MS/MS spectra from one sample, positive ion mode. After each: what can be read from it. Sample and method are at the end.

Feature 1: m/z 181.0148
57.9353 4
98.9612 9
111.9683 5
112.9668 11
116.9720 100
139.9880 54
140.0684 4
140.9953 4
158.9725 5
Likely inorganic or metal-containing ion. Estimated probability 0.80. RT 19.5 min.

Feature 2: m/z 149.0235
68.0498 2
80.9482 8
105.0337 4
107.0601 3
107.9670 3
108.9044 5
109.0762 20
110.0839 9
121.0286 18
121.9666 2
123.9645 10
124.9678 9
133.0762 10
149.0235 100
The ion is C8H5O3+. This scan alone may not settle the call. RT 19.3 min.

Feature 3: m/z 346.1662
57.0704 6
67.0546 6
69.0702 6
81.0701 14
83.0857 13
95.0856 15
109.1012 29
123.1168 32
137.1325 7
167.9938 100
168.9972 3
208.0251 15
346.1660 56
Formula: undetermined. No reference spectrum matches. RT 19.2 min.

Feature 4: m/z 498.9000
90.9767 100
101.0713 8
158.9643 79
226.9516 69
Probably not a sample metabolite as such: salt cluster ion, C7H3O10F6Na6+. Estimated probability 0.96. RT 19.4 min.

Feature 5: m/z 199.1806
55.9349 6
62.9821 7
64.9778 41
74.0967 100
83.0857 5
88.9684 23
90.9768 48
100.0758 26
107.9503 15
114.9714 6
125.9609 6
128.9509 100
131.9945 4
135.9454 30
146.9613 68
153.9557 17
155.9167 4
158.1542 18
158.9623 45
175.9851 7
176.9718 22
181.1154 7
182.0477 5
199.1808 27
Ion formula probably C11H23N2O+. Much of the strong signal is not assigned to this ion. RT 19.5 min.

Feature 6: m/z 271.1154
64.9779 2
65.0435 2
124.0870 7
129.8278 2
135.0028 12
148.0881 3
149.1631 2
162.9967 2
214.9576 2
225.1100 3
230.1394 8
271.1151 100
Mass differences fit CH2O2 to 225.1100. Formula: undetermined. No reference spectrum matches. RT 19.5 min.

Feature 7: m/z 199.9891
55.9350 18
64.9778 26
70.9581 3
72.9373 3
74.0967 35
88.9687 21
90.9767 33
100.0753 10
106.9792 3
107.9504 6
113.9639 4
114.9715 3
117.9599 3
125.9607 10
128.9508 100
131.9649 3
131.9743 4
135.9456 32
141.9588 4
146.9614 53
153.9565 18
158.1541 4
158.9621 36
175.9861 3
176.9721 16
Likely inorganic or metal-containing ion. Estimated probability 0.80. RT 19.2 min.

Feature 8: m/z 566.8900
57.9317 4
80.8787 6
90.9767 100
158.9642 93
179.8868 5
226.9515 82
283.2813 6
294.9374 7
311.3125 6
Likely inorganic or metal-containing ion. Estimated probability 0.80. RT 19.2 min.

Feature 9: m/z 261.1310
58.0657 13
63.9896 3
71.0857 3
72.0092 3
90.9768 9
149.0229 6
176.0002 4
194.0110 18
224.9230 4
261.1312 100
Formula: undetermined. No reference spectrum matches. RT 19.3 min.

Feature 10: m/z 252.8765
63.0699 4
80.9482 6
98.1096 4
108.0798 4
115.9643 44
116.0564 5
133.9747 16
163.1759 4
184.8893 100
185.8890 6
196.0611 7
Likely inorganic or metal-containing ion. Estimated probability 0.80. RT 19.4 min.

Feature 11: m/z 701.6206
95.0857 4
105.0700 49 C8H9+
117.0699 32 C9H9+
120.0812 3
122.0960 3
131.0855 38 C10H11+
145.1013 8 C11H13+
159.1174 4
173.1323 5 C13H17+
187.1487 3
211.8220 4
226.9516 4
227.2018 4
345.2294 4
355.2985 19 C25H39O+
357.2389 4
384.3265 100 C26H42NO+
385.3285 14
401.3521 56 C26H45N2O+
562.8646 4
665.6025 15
666.6027 5
Tentatively CCCCCCC(O)CCCCCCCCCCC(=O)NCc1cccc(CNC(=O)CCCCCCCCCCC(O)CCCCCC)c1 or a related isomer (C44H80N2O4, [M+H]+). Class: Fatty Acyls. Estimated probability 0.52. RT 19.3 min.
Chance of each structure for C44H80N2O4 [M+H]+: CCCCCCC(O)CCCCCCCCCCC(=O)NCc1cccc(CNC(=O)CCCCCCCCCCC(O)CCCCCC)c1 (0.52); other (0.48)

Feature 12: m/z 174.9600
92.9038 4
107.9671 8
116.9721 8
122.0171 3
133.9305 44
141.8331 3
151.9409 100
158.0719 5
Likely inorganic or metal-containing ion. Estimated probability 0.80. RT 19.2 min.

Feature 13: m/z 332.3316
58.0657 13 C3H8N+
64.0604 3
80.9479 5
91.0544 46 C7H7+
128.9537 15
138.9322 2
176.1341 2
184.8900 4
240.2679 22 C16H34N+ (loss of C7H8)
268.8729 3
319.2556 2
332.3310 100 precursor
Likely Benzyl-dimethyl-tetradecylammonium, CCCCCCCCCCCCCC[N+](C)(C)Cc1ccccc1 or a close isomer (C23H42N, [M]+). Class: Benzene and substituted derivatives. This scan alone may not settle the call. Estimated probability 0.90. RT 19.2 min.
Chance of each structure for C23H42N [M]+: Benzyl-dimethyl-tetradecylammonium, CCCCCCCCCCCCCC[N+](C)(C)Cc1ccccc1 (0.90); other (0.10)

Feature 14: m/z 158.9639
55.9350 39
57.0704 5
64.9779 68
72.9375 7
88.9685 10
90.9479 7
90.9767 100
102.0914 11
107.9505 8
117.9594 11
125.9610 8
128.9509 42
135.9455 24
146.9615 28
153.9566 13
Likely inorganic or metal-containing ion. Estimated probability 0.80. RT 19.2 min.

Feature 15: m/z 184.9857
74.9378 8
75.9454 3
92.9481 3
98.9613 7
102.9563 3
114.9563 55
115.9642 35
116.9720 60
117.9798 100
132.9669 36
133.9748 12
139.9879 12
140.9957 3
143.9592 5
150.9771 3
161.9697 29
Likely inorganic or metal-containing ion. Estimated probability 0.80. RT 19.5 min.

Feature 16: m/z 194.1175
58.0656 18 C3H8N+
89.0599 2
107.0492 3 C7H7O+ (loss of C4H9NO)
135.0441 58 C8H7O2+ (loss of C3H9N)
136.0474 2
194.1175 100 precursor
Tentatively (4-carboxyphenyl)methyl-trimethylazanium, C[N+](C)(C)Cc1ccc(C(=O)O)cc1 (C11H16NO2, [M]+). Estimated probability 0.58. RT 19.3 min.
Chance of each structure for C11H16NO2 [M]+: (4-carboxyphenyl)methyl-trimethylazanium, C[N+](C)(C)Cc1ccc(C(=O)O)cc1 (0.58); (3-carboxyphenyl)methyl-trimethylazanium, C[N+](C)(C)Cc1cccc(C(=O)O)c1 (0.06); other (0.36)

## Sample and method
Mass spectrometer: Q-Exactive plus
This injection: run type: standard; method: MS1 resolution 17K, TOP8; material: NIH standard mixture; dose: concentration level 3
Title: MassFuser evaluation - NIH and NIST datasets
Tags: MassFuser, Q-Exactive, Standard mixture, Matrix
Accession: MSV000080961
